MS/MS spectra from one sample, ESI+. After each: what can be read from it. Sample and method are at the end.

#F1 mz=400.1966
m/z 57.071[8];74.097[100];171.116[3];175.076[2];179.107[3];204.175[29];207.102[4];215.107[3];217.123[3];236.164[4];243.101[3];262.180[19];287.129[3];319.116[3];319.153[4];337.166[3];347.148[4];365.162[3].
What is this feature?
Best ion formula, uncertain: C19H30NO8+. Retention time: 305 s.
Peak assignments: 262.180: C16H24NO2+ | 236.164: C14H22NO2+ | 207.102: C12H15O3+ | 204.175: C14H22N+ | 57.071: C4H9+

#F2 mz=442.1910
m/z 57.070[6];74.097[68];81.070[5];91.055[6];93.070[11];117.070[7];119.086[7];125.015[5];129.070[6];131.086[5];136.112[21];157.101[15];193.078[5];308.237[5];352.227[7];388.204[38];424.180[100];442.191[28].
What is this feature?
Ranked ion formulas (unconfirmed): C23H34Cl2NO3+ (93% of fragment height). Mass differences fit H2O to 424.180. Fragments with one fitting formula: 157.101 C12H13+, 136.112 C9H14N+, 131.086 C10H11+, 129.070 C10H9+, 119.086 C9H11+, 117.070 C9H9+, 93.070 C7H9+, 91.055 C7H7+, 81.070 C6H9+, 74.097 C4H12N+, 57.070 C4H9+. Retention time: 307 s.

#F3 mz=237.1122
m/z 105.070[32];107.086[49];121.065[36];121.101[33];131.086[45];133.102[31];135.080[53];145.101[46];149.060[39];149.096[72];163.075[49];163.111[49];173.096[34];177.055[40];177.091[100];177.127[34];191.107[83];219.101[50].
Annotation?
Mass differences fit H2O to 219.101, CH2O2 to 191.107, C2H4O2 to 177.091, C2H2O3 to 163.111. Fragments with one fitting formula: 149.096 C10H13O+, 145.101 C11H13+, 135.080 C9H11O+, 133.102 C10H13+, 131.086 C10H11+, 121.101 C9H13+, 121.065 C8H9O+, 107.086 C8H11+, 105.070 C8H9+. Retention time: 308 s.

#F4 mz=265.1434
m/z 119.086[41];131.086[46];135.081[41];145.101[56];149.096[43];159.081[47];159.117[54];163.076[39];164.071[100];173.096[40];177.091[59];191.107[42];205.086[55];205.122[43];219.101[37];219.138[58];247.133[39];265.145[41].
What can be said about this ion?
C15H21O4+; most likely C15H20O4 as [M+H]+. No structure assigned. Retention time: 309 s.
Peak assignments: 265.145: C15H21O4+ precursor | 247.133: C15H19O3+ (loss of H2O) | 219.138: C14H19O2+ (loss of CH2O2) | 205.086: C12H13O3+ (loss of C3H8O) | 191.107: C12H15O2+ (loss of C3H6O2) | 177.091: C11H13O2+ (loss of C4H8O2) | 173.096: C12H13O+ (loss of C3H8O3) | 163.076: C10H11O2+ | 159.117: C12H15+ | 159.081: C11H11O+ | 149.096: C10H13O+ | 145.101: C11H13+ | 135.081: C9H11O+ | 131.086: C10H11+ | 119.086: C9H11+

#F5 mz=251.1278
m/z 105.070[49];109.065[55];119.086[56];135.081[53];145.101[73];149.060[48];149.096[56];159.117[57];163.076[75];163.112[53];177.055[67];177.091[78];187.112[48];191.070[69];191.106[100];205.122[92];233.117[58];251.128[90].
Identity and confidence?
C14H19O4+; most likely C14H18O4 as [M+H]+. No structure assigned. Retention time: 312 s.
Peak assignments: 251.128: C14H19O4+ precursor | 205.122: C13H17O2+ (loss of CH2O2) | 191.106: C12H15O2+ (loss of C2H4O2) | 191.070: C11H11O3+ (loss of C3H8O) | 187.112: C13H15O+ (loss of CH2O2 + H2O) | 177.091: C11H13O2+ (loss of C3H6O2) | 177.055: C10H9O3+ (loss of C4H10O) | 163.112: C11H15O+ (loss of C3H4O3) | 163.076: C10H11O2+ (loss of C4H8O2) | 159.117: C12H15+ (loss of C2H4O4) | 149.096: C10H13O+ | 149.060: C9H9O2+ | 145.101: C11H13+ | 135.081: C9H11O+ | 119.086: C9H11+ | 109.065: C7H9O+ | 105.070: C8H9+

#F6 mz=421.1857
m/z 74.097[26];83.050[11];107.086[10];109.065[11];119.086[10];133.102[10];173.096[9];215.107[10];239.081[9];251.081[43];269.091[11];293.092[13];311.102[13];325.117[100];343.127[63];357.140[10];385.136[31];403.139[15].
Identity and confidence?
Best ion formula, uncertain: C22H29O8+. The call may need more than this one scan. Some main peaks are unassigned, so the spectrum may be mixed. Retention time: 312 s.

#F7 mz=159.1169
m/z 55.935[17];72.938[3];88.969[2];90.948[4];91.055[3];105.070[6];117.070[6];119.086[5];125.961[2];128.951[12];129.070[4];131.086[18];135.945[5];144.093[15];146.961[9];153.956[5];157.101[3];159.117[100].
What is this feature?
Ion formula C12H15+; adduct and structure open. Retention time: 313 s.

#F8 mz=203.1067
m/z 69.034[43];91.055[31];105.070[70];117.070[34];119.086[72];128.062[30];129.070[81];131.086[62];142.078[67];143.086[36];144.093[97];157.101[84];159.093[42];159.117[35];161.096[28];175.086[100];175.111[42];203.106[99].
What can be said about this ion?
Ion formula C13H15O2+; adduct and structure open. Retention time: 313 s.
Peak assignments: 203.106: C13H15O2+ precursor | 175.111: C12H15O+ (loss of CO) | 161.096: C11H13O+ (loss of C2H2O) | 159.117: C12H15+ (loss of CO2) | 157.101: C12H13+ (loss of CH2O2) | 144.093: C11H12+• | 143.086: C11H11+ (loss of C2H4O2) | 142.078: C11H10+• | 131.086: C10H11+ (loss of C3H4O2) | 129.070: C10H9+ (loss of C3H6O2) | 128.062: C10H8+• | 119.086: C9H11+ (loss of C4H4O2) | 117.070: C9H9+ (loss of C4H6O2) | 105.070: C8H9+ (loss of C5H6O2) | 91.055: C7H7+ | 69.034: C4H5O+

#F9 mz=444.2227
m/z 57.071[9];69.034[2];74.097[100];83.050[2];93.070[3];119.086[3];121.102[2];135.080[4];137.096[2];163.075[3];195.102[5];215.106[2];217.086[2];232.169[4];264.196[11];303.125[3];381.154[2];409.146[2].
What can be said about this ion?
Best ion formula, uncertain: C21H34NO9+. Retention time: 315 s.
Peak assignments: 264.196: C16H26NO2+ | 195.102: C11H15O3+ | 57.071: C4H9+

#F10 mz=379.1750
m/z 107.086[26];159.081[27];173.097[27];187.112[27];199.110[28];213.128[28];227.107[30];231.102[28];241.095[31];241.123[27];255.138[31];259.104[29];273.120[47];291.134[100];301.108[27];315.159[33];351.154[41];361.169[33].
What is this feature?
C20H27O7+; most likely C20H26O7 as [M+H]+. No structure assigned. Retention time: 316 s.
Peak assignments: 315.159: C19H23O4+ (loss of CH2O2 + H2O) | 301.108: C17H17O5+ (loss of C3H10O2) | 255.138: C17H19O2+ | 241.123: C16H17O2+ | 231.102: C14H15O3+ | 227.107: C15H15O2+ | 213.128: C15H17O+ | 187.112: C13H15O+ | 173.097: C12H13O+ | 159.081: C11H11O+ | 107.086: C8H11+

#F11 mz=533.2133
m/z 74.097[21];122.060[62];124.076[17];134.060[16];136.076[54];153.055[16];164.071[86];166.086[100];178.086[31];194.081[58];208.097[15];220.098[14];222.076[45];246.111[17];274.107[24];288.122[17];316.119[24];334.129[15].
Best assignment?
C26H33N2O10+; most likely C26H32N2O10 as [M+H]+. No structure assigned. Retention time: 317 s.
Peak assignments: 334.129: C17H20NO6+ | 316.119: C17H18NO5+ | 288.122: C13H20O7+• | 222.076: C11H12NO4+ | 220.098: C12H14NO3+ | 208.097: C11H14NO3+ | 194.081: C10H12NO3+ | 178.086: C10H12NO2+ | 166.086: C9H12NO2+ | 164.071: C9H10NO2+ | 153.055: C8H9O3+ | 136.076: C8H10NO+ | 134.060: C8H8NO+ | 124.076: C7H10NO+ | 122.060: C7H8NO+ | 74.097: C4H12N+
Chance of each structure for C26H32N2O10 [M+H]+: COC(=O)CN(CC(=O)OC)c1ccccc1OCCOc1ccccc1N(CC(=O)OC)CC(=O)OC 0.41 | not listed 0.59

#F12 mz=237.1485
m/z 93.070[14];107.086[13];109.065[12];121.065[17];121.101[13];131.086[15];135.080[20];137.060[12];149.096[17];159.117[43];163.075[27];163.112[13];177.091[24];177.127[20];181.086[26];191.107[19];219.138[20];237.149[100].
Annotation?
C14H21O3+; most likely C14H20O3 as [M+H]+. No structure assigned. Retention time: 326 s.
Peak assignments: 237.149: C14H21O3+ precursor | 219.138: C14H19O2+ (loss of H2O) | 191.107: C12H15O2+ (loss of C2H6O) | 181.086: C10H13O3+ (loss of C4H8) | 177.127: C12H17O+ (loss of C2H4O2) | 177.091: C11H13O2+ (loss of C3H8O) | 163.112: C11H15O+ (loss of C3H6O2) | 163.075: C10H11O2+ (loss of C4H10O) | 159.117: C12H15+ (loss of C2H6O3) | 149.096: C10H13O+ (loss of C4H8O2) | 137.060: C8H9O2+ | 135.080: C9H11O+ | 131.086: C10H11+ | 121.101: C9H13+ | 121.065: C8H9O+ | 109.065: C7H9O+ | 107.086: C8H11+ | 93.070: C7H9+

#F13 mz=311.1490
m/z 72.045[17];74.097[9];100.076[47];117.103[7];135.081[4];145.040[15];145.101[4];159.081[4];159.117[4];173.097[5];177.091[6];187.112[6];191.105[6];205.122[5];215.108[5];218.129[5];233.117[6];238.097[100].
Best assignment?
Ion formula C16H23O6+; adduct and structure open. This scan alone may not settle the call. Retention time: 329 s.

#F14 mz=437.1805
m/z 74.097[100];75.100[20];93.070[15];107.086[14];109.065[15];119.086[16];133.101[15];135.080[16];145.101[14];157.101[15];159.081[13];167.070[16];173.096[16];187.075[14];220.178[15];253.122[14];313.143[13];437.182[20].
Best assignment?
Best ion formula, uncertain: C22H29O9+. This ion alone may not settle the call. Retention time: 329 s.
Peak assignments: 437.182: C22H29O9+ precursor | 253.122: C17H17O2+ | 187.075: C12H11O2+ | 173.096: C12H13O+ | 159.081: C11H11O+ | 157.101: C12H13+ | 145.101: C11H13+ | 135.080: C9H11O+ | 133.101: C10H13+ | 119.086: C9H11+ | 109.065: C7H9O+ | 107.086: C8H11+ | 93.070: C7H9+

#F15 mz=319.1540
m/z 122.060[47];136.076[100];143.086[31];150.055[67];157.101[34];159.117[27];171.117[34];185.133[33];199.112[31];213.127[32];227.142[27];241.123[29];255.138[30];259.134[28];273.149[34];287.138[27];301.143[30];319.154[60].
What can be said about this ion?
Ion formula C18H23O5+; adduct and structure open. Retention time: 330 s.
Peak assignments: 319.154: C18H23O5+ precursor | 301.143: C18H21O4+ (loss of H2O) | 273.149: C17H21O3+ (loss of CH2O2) | 259.134: C16H19O3+ (loss of C2H4O2) | 255.138: C17H19O2+ (loss of CH2O2 + H2O) | 241.123: C16H17O2+ (loss of C2H6O3) | 199.112: C14H15O+ | 185.133: C14H17+ | 171.117: C13H15+ | 159.117: C12H15+ | 157.101: C12H13+ | 143.086: C11H11+

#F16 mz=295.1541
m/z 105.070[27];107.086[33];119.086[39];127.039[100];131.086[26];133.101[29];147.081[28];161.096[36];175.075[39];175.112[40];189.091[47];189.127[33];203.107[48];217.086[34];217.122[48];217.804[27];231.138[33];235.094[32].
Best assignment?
C16H23O5+; most likely C16H22O5 as [M+H]+. No structure assigned. Retention time: 331 s.
Peak assignments: 231.138: C15H19O2+ (loss of CH2O2 + H2O) | 217.122: C14H17O2+ (loss of C2H6O3) | 217.086: C13H13O3+ (loss of C3H10O2) | 203.107: C13H15O2+ (loss of C3H8O3) | 189.127: C13H17O+ | 189.091: C12H13O2+ | 175.112: C12H15O+ | 175.075: C11H11O2+ | 161.096: C11H13O+ | 147.081: C10H11O+ | 133.101: C10H13+ | 131.086: C10H11+ | 127.039: C6H7O3+ | 119.086: C9H11+ | 107.086: C8H11+ | 105.070: C8H9+

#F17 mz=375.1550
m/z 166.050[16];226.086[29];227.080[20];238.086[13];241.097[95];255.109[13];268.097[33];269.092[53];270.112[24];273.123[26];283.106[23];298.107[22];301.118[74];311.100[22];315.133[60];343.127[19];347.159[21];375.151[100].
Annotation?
Unknown. Retention time: 334 s.

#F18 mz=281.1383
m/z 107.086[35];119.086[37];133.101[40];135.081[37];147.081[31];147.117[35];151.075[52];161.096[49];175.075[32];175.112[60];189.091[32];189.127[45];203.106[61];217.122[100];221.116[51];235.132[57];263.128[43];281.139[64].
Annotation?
C15H21O5+; most likely C15H20O5 as [M+H]+. No structure assigned. Retention time: 336 s.
Peak assignments: 281.139: C15H21O5+ precursor | 263.128: C15H19O4+ (loss of H2O) | 217.122: C14H17O2+ (loss of CH2O2 + H2O) | 203.106: C13H15O2+ (loss of C2H6O3) | 189.127: C13H17O+ (loss of C2H4O4) | 189.091: C12H13O2+ (loss of C3H8O3) | 175.112: C12H15O+ | 175.075: C11H11O2+ | 161.096: C11H13O+ | 151.075: C9H11O2+ | 147.117: C11H15+ | 147.081: C10H11O+ | 135.081: C9H11O+ | 133.101: C10H13+ | 119.086: C9H11+ | 107.086: C8H11+

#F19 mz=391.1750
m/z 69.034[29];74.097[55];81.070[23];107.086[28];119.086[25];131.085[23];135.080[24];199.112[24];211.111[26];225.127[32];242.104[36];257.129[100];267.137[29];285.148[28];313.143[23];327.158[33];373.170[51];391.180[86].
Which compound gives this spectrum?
Mass differences fit C6H12O6 to 211.111. Fragments with one fitting formula: 131.085 C10H11+, 119.086 C9H11+, 107.086 C8H11+, 81.070 C6H9+, 74.097 C4H12N+, 69.034 C4H5O+. Retention time: 336 s.

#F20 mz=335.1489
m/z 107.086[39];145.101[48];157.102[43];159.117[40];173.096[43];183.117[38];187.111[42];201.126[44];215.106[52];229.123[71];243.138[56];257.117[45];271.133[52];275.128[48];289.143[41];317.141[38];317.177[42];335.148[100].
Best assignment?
C18H23O6+; most likely C18H22O6 as [M+H]+. No structure assigned. Retention time: 337 s.
Peak assignments: 335.148: C18H23O6+ precursor | 289.143: C17H21O4+ (loss of CH2O2) | 275.128: C16H19O4+ (loss of C2H4O2) | 271.133: C17H19O3+ (loss of CH2O2 + H2O) | 257.117: C16H17O3+ (loss of C2H6O3) | 243.138: C16H19O2+ (loss of C2H4O4) | 229.123: C15H17O2+ | 187.111: C13H15O+ | 183.117: C14H15+ | 173.096: C12H13O+ | 159.117: C12H15+ | 157.102: C12H13+ | 145.101: C11H13+ | 107.086: C8H11+

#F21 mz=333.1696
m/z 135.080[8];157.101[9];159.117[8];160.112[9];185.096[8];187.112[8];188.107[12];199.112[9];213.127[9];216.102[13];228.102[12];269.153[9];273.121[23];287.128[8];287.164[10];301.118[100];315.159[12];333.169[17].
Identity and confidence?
Ion formula C19H25O5+; adduct and structure open. Some main peaks are unassigned, so the spectrum may be mixed. Retention time: 340 s.

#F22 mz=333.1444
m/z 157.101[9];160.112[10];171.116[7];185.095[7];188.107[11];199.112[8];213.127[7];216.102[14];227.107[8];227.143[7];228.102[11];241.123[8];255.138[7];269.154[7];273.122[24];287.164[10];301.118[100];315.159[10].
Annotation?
C17H21N2O5+; most likely C17H20N2O5 as [M+H]+. No structure assigned. Retention time: 341 s.

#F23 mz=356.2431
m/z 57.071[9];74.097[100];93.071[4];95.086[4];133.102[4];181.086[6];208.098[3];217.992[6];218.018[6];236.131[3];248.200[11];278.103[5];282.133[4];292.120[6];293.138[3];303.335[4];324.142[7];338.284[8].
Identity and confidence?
Best ion formula, uncertain: C19H34NO5+. Retention time: 348 s.
Peak assignments: 181.086: C10H13O3+ | 74.097: C4H12N+ | 57.071: C4H9+

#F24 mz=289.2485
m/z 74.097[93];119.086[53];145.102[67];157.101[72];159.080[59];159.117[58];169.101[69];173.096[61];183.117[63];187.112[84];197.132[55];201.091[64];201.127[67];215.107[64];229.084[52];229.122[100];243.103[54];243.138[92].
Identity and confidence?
Best ion formula, uncertain: C15H33N2O3+. The call may need more than this one scan. Some main peaks are unassigned, so the spectrum may be mixed. Retention time: 349 s.

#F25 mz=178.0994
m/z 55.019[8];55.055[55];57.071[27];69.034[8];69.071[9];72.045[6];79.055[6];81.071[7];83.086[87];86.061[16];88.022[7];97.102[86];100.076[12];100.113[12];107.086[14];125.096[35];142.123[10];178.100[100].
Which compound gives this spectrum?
C8H17ClNO+; most likely C8H16ClNO as [M+H]+. No structure assigned. Retention time: 351 s.
Peak assignments: 178.100: C8H17ClNO+ precursor | 142.123: C8H16NO+ (loss of HCl) | 100.113: C6H14N+ (loss of C2H3ClO) | 100.076: C5H10NO+ (loss of C3H7Cl) | 97.102: C7H13+ (loss of CH4ClNO) | 86.061: C4H8NO+ (loss of C4H9Cl) | 83.086: C6H11+ (loss of C2H6ClNO) | 81.071: C6H9+ (loss of C2H8ClNO) | 79.055: C6H7+ (loss of C2H10ClNO) | 72.045: C3H6NO+ | 69.071: C5H9+ | 69.034: C4H5O+ | 57.071: C4H9+ | 55.055: C4H7+ | 55.019: C3H3O+
Chance of each structure for C8H16ClNO [M+H]+: 8-chlorooctanamide, NC(=O)CCCCCCCCl 0.34 | 3-chlorooctanamide, CCCCCC(Cl)CC(N)=O 0.06 | not listed 0.60

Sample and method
Source given for the study: environmental samples
Instrument: Q Exactive HF
Preparation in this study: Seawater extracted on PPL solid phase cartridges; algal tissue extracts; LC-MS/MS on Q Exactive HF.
Sample: water position: Benthos; setting: kelp forest site 1; extract: PPL solid phase extraction; material: seawater dissolved organic matter
Data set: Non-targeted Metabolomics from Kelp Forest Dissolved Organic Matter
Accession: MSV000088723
